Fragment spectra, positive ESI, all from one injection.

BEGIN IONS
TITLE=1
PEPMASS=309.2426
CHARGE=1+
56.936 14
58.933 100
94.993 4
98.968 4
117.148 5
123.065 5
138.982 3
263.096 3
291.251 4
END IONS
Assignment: Ion formula probably C19H33O3+. This ion alone may not settle the call. Some main peaks are unassigned, so the spectrum may be mixed. Retention 3593 s.

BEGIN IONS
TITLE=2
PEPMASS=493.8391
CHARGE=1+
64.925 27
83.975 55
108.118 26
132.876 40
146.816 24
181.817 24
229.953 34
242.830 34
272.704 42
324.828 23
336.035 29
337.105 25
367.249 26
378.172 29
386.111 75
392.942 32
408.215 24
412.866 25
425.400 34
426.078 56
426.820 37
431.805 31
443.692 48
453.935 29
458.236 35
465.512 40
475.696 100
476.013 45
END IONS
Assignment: Reads as inorganic or metal-containing ion. (p = 0.65). Retention 3592 s.

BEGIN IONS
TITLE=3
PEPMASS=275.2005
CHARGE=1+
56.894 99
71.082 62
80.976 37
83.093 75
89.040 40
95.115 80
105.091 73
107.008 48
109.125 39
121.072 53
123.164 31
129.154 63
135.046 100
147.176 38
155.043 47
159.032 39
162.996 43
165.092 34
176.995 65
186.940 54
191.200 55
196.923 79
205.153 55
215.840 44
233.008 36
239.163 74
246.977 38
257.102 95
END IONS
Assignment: Ion formula probably C18H27O2+. Some main peaks are unassigned, so the spectrum may be mixed. Retention 3587 s.

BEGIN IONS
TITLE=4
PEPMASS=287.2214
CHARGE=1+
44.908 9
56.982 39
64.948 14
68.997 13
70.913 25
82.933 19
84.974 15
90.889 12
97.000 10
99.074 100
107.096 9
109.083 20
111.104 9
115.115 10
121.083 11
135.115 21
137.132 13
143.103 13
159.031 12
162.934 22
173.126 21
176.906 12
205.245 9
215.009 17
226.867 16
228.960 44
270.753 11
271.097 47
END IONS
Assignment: Ion formula probably C16H31O4+. This scan alone may not settle the call. Some main peaks are unassigned, so the spectrum may be mixed. Retention 3588 s.

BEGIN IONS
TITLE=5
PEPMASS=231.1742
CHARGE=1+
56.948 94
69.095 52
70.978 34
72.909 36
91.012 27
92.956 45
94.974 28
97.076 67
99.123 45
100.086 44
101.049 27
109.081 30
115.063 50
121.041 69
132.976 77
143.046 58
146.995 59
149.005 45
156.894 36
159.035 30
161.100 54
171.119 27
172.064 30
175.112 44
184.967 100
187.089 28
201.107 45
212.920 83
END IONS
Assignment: Ion formula probably C16H23O+. The call may need more than this one scan. Some main peaks are unassigned, so the spectrum may be mixed. Retention 3597 s.

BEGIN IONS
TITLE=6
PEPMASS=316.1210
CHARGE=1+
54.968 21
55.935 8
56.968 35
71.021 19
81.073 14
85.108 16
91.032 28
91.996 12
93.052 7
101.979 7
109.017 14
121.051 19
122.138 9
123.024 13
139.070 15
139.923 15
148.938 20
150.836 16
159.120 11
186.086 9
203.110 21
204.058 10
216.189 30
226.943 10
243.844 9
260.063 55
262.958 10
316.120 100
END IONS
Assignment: Ion formula probably C17H19ClN3O+. Some main peaks are unassigned, so the spectrum may be mixed. Retention 3596 s.

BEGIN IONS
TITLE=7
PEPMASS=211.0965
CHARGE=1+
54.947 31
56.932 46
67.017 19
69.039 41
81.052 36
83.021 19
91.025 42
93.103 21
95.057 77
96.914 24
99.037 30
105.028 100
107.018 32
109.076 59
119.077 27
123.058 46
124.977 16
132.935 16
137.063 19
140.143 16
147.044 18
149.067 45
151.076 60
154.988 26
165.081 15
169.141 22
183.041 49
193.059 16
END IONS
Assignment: Ion formula probably C11H15O4+. Some main peaks are unassigned, so the spectrum may be mixed. Retention 3589 s.

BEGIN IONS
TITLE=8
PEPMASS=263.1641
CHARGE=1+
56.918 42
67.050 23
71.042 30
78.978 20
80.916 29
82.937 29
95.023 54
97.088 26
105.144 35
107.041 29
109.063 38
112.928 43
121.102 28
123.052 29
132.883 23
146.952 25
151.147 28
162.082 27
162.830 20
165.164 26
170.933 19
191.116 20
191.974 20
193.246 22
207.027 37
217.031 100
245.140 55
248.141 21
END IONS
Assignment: Ion formula probably C16H23O3+. Some main peaks are unassigned, so the spectrum may be mixed. Retention 3585 s.

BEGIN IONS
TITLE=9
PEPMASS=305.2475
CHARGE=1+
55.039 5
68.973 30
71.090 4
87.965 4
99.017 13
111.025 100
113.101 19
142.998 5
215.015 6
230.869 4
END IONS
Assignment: Ion formula probably C20H33O2+. Some main peaks are unassigned, so the spectrum may be mixed. Retention 3589 s.

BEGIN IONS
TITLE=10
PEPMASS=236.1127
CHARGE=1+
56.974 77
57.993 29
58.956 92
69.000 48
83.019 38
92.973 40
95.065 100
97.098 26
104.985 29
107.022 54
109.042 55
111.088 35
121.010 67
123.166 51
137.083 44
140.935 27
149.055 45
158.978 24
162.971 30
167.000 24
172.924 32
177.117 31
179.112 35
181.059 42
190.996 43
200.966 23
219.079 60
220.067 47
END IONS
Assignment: No confident formula. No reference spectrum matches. Retention 3591 s.

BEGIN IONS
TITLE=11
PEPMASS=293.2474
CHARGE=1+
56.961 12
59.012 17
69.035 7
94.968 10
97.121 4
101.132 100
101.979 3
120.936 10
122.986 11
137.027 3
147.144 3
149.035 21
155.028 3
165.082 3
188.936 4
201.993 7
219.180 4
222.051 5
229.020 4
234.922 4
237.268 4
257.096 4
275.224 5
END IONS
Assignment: Ion formula probably C19H33O2+. (p = 0.85). Retention 3586 s.
Peak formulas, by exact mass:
- m/z 59.012 C2H3O2+
- m/z 101.132 C7H17+ (C12H16O2 lost)

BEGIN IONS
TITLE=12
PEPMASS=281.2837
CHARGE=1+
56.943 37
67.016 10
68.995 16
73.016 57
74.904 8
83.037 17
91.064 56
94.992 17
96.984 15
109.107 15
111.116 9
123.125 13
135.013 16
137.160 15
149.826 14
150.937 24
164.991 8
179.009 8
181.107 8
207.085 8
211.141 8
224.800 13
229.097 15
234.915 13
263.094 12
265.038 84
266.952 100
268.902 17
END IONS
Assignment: No confident formula. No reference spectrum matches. Retention 3595 s.

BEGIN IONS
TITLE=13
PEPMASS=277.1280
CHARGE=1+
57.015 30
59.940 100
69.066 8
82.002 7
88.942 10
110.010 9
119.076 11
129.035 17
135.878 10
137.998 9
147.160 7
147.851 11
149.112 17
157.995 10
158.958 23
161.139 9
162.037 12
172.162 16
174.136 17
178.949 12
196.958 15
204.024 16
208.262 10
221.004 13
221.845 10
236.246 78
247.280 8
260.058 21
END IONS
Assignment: No confident formula. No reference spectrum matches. Retention 3588 s.

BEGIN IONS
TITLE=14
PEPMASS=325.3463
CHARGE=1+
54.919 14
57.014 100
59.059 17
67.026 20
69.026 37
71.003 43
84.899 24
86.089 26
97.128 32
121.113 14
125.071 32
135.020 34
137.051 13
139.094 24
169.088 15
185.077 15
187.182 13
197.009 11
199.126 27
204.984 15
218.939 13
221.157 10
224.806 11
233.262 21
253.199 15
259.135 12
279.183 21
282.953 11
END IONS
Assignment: No confident formula. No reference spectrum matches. Retention 3595 s.

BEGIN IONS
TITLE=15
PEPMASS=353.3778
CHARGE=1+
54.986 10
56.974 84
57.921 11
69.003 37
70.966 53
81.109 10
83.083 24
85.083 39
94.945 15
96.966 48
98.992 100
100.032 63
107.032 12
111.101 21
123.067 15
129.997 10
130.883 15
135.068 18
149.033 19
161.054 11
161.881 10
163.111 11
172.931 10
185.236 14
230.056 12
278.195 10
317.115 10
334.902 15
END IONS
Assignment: No confident formula. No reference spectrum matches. Retention 3596 s.

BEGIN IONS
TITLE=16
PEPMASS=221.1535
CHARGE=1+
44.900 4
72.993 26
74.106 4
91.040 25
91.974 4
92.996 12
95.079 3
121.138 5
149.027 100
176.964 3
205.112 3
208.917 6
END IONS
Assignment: Ion formula probably C14H21O2+. Some main peaks are unassigned, so the spectrum may be mixed. Retention 3595 s.

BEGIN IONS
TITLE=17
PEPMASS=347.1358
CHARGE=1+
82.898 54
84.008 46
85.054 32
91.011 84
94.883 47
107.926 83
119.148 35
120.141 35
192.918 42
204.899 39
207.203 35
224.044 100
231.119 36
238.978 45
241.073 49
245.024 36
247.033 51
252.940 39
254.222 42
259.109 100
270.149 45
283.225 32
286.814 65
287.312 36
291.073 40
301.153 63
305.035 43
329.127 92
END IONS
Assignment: Mass differences fit C4H8 to 291.073. No confident formula. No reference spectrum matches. Retention 3589 s.

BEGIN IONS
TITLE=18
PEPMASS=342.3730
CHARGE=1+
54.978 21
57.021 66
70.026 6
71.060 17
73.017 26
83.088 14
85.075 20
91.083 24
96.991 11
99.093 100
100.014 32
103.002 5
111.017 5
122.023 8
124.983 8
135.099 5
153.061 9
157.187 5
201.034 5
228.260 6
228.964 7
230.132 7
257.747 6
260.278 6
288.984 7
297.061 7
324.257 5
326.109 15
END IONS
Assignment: No confident formula. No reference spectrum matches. Retention 3596 s.

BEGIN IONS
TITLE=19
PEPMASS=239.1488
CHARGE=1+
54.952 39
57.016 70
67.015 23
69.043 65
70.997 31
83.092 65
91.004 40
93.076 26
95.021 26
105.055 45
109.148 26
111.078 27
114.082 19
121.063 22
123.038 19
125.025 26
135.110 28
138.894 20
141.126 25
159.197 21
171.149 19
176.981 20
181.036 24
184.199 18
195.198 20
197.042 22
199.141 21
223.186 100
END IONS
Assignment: No confident formula. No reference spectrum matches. Retention 3587 s.

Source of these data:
Source: Homo sapiens
Mass spectrometer: Orbitrap Eclipse
Method: MS/MS in quadrupole linear ion trap
Material: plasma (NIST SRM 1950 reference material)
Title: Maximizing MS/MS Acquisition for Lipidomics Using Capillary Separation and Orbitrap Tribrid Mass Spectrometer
